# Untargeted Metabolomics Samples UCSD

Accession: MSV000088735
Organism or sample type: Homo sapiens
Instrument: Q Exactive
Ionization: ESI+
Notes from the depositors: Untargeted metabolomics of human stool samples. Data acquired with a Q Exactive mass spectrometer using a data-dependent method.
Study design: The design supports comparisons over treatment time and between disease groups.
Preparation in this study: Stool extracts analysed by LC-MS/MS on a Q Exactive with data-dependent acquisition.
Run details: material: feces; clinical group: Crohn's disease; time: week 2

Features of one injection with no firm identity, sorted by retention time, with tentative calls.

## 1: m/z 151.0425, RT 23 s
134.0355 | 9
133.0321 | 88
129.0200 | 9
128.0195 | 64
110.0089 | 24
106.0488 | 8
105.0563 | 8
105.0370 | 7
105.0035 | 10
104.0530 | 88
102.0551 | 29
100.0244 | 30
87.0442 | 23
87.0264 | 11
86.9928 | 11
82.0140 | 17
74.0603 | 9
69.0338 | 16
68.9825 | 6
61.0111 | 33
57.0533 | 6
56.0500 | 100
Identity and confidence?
Ion C5H11O3S+, likely [M+H]+ of C5H10O3S; structure open. Much of the strong signal is not assigned to this ion.

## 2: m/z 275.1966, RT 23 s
275.1966 | 10 = C13H27N2O4+ (precursor)
257.1862 | 23 = C13H25N2O3+ loss of H2O
239.1757 | 6 = C13H23N2O2+ loss of 2 H2O
223.1443 | 65 = C12H19N2O2+ loss of CH8O2
213.1601 | 44 = C11H21N2O2+ loss of C2H6O2
164.1072 | 11 = C10H14NO+
160.1526 | 9
159.1494 | 92 = C8H19N2O+
159.0279 | 100
145.1339 | 12 = C7H17N2O+
144.1023 | 10 = C7H14NO2+
142.1230 | 24 = C8H16NO+
140.1074 | 41 = C8H14NO+
138.0554 | 11 = C7H8NO2+
128.1073 | 20 = C7H14NO+
100.1122 | 8 = C6H14N+
99.0441 | 6 = C5H7O2+
86.0966 | 23 = C5H12N+
86.0602 | 12 = C4H8NO+
84.0809 | 51 = C5H10N+
72.0811 | 6 = C4H10N+
70.0655 | 15 = C4H8N+
Best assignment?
Ion C13H27N2O4+, likely [M+H]+ of C13H26N2O4; structure open. Confidence 0.82.

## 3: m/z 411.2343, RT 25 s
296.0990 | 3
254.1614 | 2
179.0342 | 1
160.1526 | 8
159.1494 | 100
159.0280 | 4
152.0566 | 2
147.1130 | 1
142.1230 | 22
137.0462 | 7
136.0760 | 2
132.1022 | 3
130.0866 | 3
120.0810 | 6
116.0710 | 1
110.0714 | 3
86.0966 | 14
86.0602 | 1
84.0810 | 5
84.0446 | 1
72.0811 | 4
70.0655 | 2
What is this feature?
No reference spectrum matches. Tentative formulas, best first: C17H35N2O9+, score 0.24. Low-mass fragments fit 159.1494 C8H19N2O+, 142.1230 C8H16NO+, 137.0462 C5H5N4O+, 120.0810 C8H10N+, 86.0966 C5H12N+.

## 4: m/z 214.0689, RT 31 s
209.0603 | 3
198.0766 | 5
197.1290 | 5
196.1169 | 4
196.0975 | 7
195.1134 | 15
191.0502 | 5
183.1132 | 4
177.1026 | 11
154.0866 | 3
116.0709 | 100 = C5H10NO2+ loss of C2H3NaO3
114.0917 | 7
112.1124 | 3
102.0551 | 21 = C4H8NO2+
100.0758 | 4 = C5H10NO+
90.9478 | 3
86.0966 | 35 = C5H12N+
84.0810 | 3
72.0811 | 47 = C4H10N+
70.0655 | 16 = C4H8N+
56.0500 | 3
55.0548 | 3
Best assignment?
Best ion formula, uncertain: C7H13NNaO5+. This ion alone may not settle the call. Confidence 0.60.

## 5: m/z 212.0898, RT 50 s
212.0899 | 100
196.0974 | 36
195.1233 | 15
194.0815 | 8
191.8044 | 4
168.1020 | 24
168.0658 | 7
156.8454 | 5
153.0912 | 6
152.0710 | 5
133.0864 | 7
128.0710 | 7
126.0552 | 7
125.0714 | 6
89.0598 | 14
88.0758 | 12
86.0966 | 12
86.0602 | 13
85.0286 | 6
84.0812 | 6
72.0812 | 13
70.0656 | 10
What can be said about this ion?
Composition C8H15NNaO4+; not identified further. This ion alone may not settle the call.

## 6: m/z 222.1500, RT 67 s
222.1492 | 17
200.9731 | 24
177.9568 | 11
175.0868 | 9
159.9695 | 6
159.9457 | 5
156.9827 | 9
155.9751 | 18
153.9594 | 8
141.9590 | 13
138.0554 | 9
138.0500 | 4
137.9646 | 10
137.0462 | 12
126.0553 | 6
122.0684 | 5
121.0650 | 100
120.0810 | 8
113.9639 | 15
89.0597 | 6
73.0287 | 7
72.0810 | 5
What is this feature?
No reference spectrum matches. Formula: undetermined. Low-mass fragments fit 138.0554 C7H8NO2+, 126.0553 C6H8NO2+, 121.0650 C8H9O+, 120.0810 C8H10N+, 89.0597 C4H9O2+, 73.0287 C3H5O2+.

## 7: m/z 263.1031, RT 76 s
246.0978 | 24
245.0922 | 43 = C13H13N2O3+ loss of H2O
231.0756 | 11
209.1282 | 7
204.0855 | 5
203.0822 | 7 = C11H11N2O2+ loss of C2H4O2
189.0743 | 12
188.0711 | 75 = C11H10NO2+ loss of C2H5NO2
170.0604 | 13 = C11H8NO+ loss of C2H7NO3
159.0918 | 36 = C10H11N2+
150.0586 | 11
147.8128 | 4
146.0604 | 26 = C9H8NO+
145.0844 | 9
144.0811 | 47 = C10H10N+
138.1041 | 4
132.0813 | 15 = C9H10N+
130.0655 | 7 = C9H8N+
126.9180 | 5
118.0654 | 5 = C8H8N+
87.0998 | 5
86.0966 | 100
Identity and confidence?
Best ion formula, uncertain: C13H15N2O4+. A better scan would help confirm this. Confidence 0.72.

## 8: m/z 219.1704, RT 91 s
217.0854 | 6
174.1129 | 27 = C8H16NO3+ loss of C2H7N
156.1021 | 28 = C8H14NO2+ loss of C2H9NO
106.8538 | 6
102.8759 | 6
90.9767 | 100
90.0550 | 63 = C3H8NO2+
87.8699 | 6
87.0442 | 11 = C4H7O2+
86.0138 | 7
57.0705 | 9 = C4H9+
54.9565 | 5
52.0245 | 5
What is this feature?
Composition C10H23N2O3+; not identified further. This ion alone may not settle the call. Confidence 0.90.
